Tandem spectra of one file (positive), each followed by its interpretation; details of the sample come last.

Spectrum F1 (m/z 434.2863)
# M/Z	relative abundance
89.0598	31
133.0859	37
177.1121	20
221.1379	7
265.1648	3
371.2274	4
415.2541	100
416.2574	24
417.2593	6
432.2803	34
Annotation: By mass alone: 89.0598 C4H9O2+. Retention time: 162 s.

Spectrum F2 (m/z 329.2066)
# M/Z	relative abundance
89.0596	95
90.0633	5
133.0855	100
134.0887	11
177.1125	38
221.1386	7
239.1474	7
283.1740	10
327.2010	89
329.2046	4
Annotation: By mass alone: 89.0596 C4H9O2+. Retention time: 147 s.

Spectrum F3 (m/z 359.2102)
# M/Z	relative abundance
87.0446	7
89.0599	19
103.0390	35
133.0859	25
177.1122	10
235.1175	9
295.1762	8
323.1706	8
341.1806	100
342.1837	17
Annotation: Likely magnesium adduct ion: MgC17H35O4S+. Estimated probability 0.81. Retention time: 148 s.

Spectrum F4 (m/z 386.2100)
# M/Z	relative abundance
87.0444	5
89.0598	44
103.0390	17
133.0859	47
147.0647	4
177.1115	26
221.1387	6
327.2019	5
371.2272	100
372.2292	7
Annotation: Likely magnesium adduct ion: MgC13H34N2O9+. A better scan would help confirm this. Estimated probability 0.73. Retention time: 156 s.

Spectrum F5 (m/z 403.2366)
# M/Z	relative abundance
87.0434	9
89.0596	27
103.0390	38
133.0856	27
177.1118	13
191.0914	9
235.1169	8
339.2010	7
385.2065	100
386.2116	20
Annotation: Likely magnesium adduct ion: MgC14H36N4O6Na+. Estimated probability 0.73. Retention time: 156 s.

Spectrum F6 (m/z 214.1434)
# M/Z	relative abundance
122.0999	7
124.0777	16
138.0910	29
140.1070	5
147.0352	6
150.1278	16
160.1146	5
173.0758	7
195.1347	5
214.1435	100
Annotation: Composition C11H20NO3+; not identified further. Retention time: 160 s.

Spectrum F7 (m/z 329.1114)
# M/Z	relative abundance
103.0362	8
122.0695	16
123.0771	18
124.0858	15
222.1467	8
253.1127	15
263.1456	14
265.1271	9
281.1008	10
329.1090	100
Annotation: Unassigned. Retention time: 143 s.

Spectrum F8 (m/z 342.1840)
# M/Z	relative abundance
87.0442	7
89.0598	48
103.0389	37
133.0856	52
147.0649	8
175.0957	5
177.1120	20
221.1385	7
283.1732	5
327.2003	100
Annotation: Likely magnesium adduct ion: MgC18H28N3S+. Estimated probability 0.64. Retention time: 149 s.

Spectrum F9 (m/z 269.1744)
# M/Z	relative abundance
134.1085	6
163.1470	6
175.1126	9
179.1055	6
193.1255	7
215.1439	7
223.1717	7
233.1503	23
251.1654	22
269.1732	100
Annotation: Composition C15H25O4+; not identified further. Retention time: 154 s.

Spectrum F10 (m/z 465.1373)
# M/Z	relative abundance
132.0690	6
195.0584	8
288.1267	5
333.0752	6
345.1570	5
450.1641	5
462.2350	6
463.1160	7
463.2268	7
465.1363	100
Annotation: Tentative composition C20H26NaO11+. A better scan would help confirm this. Retention time: 136 s.

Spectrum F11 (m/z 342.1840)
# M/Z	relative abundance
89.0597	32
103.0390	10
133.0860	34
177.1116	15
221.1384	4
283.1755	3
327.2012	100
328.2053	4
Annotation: Likely magnesium adduct ion: MgC18H28N3S+. Estimated probability 0.64. Retention time: 148 s.

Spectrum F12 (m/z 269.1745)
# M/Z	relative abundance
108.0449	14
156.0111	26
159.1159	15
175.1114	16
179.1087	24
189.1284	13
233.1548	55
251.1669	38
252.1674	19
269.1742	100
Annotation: Tentative composition C15H25O4+. Retention time: 155 s.

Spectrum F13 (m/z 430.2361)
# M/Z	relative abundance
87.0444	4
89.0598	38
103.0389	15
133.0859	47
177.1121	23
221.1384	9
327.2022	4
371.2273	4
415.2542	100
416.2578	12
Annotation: By mass alone: 103.0389 C4H7O3+, 89.0598 C4H9O2+. Retention time: 163 s.

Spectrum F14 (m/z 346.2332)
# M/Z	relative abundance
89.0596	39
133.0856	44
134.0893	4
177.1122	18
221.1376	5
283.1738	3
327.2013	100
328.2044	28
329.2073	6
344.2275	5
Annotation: By mass alone: 89.0596 C4H9O2+. Retention time: 147 s.

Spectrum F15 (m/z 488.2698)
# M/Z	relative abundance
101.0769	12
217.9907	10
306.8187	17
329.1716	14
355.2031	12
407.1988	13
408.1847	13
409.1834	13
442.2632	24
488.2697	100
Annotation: Tentative composition C20H42NO12+. Another ion of the same compound would help confirm this. Retention time: 146 s.

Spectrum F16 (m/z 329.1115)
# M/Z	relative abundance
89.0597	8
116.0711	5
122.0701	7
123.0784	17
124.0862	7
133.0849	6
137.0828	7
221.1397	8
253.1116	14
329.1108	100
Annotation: By mass alone: 124.0862 C6H10N3+, 89.0597 C4H9O2+. Retention time: 145 s.

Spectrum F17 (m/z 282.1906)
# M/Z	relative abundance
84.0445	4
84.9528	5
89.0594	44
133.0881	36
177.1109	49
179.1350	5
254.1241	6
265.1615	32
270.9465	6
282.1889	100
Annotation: By mass alone: 89.0594 C4H9O2+, 84.0445 C4H6NO+. Retention time: 152 s.

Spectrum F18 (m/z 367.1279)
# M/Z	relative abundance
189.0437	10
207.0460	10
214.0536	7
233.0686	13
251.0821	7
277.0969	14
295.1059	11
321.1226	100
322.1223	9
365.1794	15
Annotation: Tentative composition C20H19N2O5+. A better scan would help confirm this. Estimated probability 0.82. Retention time: 137 s.
Assigned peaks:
  m/z 321.1226 C19H17N2O3+ loss of CH2O2
  m/z 277.0969 C17H13N2O2+ loss of C3H6O3
  m/z 251.0821 C15H11N2O2+
  m/z 233.0686 C12H11NO4+•

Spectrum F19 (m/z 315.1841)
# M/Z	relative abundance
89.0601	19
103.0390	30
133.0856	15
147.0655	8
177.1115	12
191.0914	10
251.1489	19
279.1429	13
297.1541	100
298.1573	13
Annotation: Likely magnesium adduct ion: MgC15H31O3S+. Estimated probability 0.50. Retention time: 137 s.

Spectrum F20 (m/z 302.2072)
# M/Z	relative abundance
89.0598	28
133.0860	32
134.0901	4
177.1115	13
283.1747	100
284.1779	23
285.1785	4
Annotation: Likely magnesium adduct ion: MgC16H31O2Na+. Estimated probability 0.53. Retention time: 137 s.

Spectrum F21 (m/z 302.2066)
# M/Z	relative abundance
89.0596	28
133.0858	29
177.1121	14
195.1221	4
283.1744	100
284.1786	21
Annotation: Likely magnesium adduct ion: MgC16H31O2Na+. Estimated probability 0.53. Retention time: 139 s.

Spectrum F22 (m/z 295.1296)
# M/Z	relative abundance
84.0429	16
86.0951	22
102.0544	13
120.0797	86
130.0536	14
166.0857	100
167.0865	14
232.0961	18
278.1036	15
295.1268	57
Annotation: Tentatively Glutamylphenylalanine, NC(CCC(=O)NC(Cc1ccccc1)C(=O)O)C(=O)O (C14H18N2O5, [M+H]+). Estimated probability 0.56. Retention time: 133 s.
Ranked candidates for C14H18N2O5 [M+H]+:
  Glutamylphenylalanine, NC(CCC(=O)NC(Cc1ccccc1)C(=O)O)C(=O)O, p=0.56
  4-amino-4-[(1-carboxy-2-phenylethyl)carbamoyl]butanoic acid, NC(CCC(=O)O)C(=O)NC(Cc1ccccc1)C(=O)O, p=0.04
  something else, p=0.40
Assigned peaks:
  m/z 295.1268 C14H19N2O5+ precursor
  m/z 232.0961 C13H14NO3+ loss of CH5NO2
  m/z 166.0857 C9H12NO2+
  m/z 120.0797 C8H10N+
  m/z 102.0544 C4H8NO2+

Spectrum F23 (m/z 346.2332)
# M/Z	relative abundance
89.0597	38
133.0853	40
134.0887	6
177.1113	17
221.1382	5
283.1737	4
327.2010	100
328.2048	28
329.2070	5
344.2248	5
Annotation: By mass alone: 89.0597 C4H9O2+. Retention time: 146 s.

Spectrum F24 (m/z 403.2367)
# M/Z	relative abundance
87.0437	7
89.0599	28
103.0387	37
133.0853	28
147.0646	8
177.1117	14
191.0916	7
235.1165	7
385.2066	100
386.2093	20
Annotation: Likely magnesium adduct ion: MgC14H36N4O6Na+. Estimated probability 0.73. Retention time: 157 s.

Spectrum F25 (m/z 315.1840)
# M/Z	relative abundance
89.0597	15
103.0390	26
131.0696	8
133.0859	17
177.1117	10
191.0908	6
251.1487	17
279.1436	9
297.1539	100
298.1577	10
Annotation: Likely magnesium adduct ion: MgC15H31O3S+. Estimated probability 0.50. Retention time: 138 s.

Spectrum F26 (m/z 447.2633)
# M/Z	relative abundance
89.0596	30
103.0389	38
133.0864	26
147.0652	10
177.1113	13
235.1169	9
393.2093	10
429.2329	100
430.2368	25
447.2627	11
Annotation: By mass alone: 147.0652 C6H11O4+, 103.0389 C4H7O3+, 89.0596 C4H9O2+. Retention time: 164 s.

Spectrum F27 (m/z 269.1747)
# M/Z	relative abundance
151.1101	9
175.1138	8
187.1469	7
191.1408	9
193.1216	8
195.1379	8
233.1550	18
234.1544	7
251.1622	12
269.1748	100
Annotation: Composition C15H25O4+; not identified further. Retention time: 153 s.

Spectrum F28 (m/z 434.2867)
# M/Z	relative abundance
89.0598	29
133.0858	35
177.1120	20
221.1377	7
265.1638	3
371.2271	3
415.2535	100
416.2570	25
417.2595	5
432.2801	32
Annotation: By mass alone: 89.0598 C4H9O2+. Retention time: 161 s.

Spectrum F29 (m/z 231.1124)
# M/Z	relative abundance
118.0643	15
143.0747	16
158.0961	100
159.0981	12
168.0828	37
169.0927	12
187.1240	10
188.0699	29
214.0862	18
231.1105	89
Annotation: Losses from the precursor: NH3 to 214.0862. By mass alone: 158.0961 C11H12N+. Retention time: 141 s.

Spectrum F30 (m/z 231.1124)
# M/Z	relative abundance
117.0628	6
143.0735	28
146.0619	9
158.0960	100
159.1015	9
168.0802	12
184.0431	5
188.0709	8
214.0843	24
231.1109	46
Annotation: Likely Tetrahydroharman-3-carboxylic acid, CC1NC(C(=O)O)Cc2c1[nH]c1ccccc21 (C13H14N2O2, [M+H]+). Likely class: Harmala alkaloids. A better scan would help confirm this. Estimated probability 0.77. Retention time: 140 s.
Ranked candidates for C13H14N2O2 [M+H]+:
  Tetrahydroharman-3-carboxylic acid, CC1NC(C(=O)O)Cc2c1[nH]c1ccccc21, p=0.77
  something else, p=0.23
Assigned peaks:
  m/z 231.1109 C13H15N2O2+ precursor
  m/z 188.0709 C11H10NO2+ loss of C2H5N
  m/z 168.0802 C12H10N+ loss of CH5NO2
  m/z 158.0960 C11H12N+ loss of C2H3NO2
  m/z 143.0735 C10H9N+•

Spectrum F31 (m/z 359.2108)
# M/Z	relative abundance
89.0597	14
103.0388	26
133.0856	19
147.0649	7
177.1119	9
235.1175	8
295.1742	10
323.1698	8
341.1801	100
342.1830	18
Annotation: Likely magnesium adduct ion: MgC17H35O4S+. Estimated probability 0.81. Retention time: 148 s.

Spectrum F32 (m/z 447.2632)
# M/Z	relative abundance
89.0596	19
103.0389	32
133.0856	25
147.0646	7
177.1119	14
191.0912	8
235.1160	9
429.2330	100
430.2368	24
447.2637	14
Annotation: By mass alone: 103.0389 C4H7O3+, 89.0596 C4H9O2+. Retention time: 163 s.

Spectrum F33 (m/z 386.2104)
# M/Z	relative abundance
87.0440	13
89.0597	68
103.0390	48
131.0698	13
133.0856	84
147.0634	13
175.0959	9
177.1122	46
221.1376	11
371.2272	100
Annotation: Likely magnesium adduct ion: MgC13H34N2O9+. Estimated probability 0.74. Retention time: 158 s.

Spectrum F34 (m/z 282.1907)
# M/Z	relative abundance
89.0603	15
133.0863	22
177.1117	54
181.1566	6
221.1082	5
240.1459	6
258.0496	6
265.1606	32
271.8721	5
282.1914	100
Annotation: Tentative composition C12H28NO6+. Estimated probability 0.84. Retention time: 151 s.
Assigned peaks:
  m/z 282.1914 C12H28NO6+ precursor
  m/z 177.1117 C8H17O4+
  m/z 89.0603 C4H9O2+

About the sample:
Organism: Homo sapiens
Acquired on: maXis impact HD
Material: stool (fecal swab)
Extract: 90% ethanol-water
Method: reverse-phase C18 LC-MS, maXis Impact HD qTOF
Data set: American Gut Phase 1 - Metabolomics
Repository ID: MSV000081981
